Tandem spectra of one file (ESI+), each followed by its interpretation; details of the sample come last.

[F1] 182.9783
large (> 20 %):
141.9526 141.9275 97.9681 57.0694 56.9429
Reads as inorganic or metal-containing ion. (p = 0.80). Eluted at 36.7 min.

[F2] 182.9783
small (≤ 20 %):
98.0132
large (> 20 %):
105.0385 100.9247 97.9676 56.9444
Reads as inorganic or metal-containing ion. (p = 0.80). Eluted at 36.7 min.

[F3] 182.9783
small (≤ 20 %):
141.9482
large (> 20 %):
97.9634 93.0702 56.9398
Reads as inorganic or metal-containing ion. This scan alone may not settle the call. (p = 0.76). Eluted at 36.9 min.

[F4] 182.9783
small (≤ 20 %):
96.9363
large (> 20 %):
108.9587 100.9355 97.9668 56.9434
Reads as inorganic or metal-containing ion. (p = 0.80). Eluted at 37.0 min.

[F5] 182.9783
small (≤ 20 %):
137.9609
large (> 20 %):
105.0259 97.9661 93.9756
Reads as inorganic or metal-containing ion. This scan alone may not settle the call. (p = 0.76). Eluted at 37.2 min.

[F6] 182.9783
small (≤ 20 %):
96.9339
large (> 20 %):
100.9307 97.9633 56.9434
Reads as inorganic or metal-containing ion. (p = 0.80). Eluted at 37.7 min.

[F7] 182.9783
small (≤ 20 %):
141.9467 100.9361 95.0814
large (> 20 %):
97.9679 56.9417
Reads as inorganic or metal-containing ion. This scan alone may not settle the call. (p = 0.77). Eluted at 37.8 min.

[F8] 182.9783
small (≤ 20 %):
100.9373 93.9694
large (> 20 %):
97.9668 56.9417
Reads as inorganic or metal-containing ion. This scan alone may not settle the call. (p = 0.78). Eluted at 37.9 min.

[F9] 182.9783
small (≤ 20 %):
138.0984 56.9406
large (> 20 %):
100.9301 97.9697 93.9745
Reads as inorganic or metal-containing ion. (p = 0.80). Eluted at 38.0 min.

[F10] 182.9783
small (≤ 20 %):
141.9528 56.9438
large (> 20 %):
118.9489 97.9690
Reads as inorganic or metal-containing ion. (p = 0.80). Eluted at 38.3 min.

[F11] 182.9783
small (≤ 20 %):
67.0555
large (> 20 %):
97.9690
Reads as inorganic or metal-containing ion. This scan alone may not settle the call. (p = 0.78). Eluted at 38.7 min.

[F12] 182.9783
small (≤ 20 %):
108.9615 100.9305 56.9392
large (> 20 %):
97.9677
Reads as inorganic or metal-containing ion. (p = 0.80). Eluted at 38.9 min.

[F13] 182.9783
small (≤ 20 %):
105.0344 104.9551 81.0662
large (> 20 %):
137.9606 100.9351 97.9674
Reads as inorganic or metal-containing ion. This scan alone may not settle the call. (p = 0.73). Eluted at 39.4 min.

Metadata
Organism: Streptomyces sp.
MS platform: 6530A Q-TOF LC/MS
Latitude and longitude as deposited: 26.59 N, 102.03 W
Project: Mexican Actinobacterial Isolates
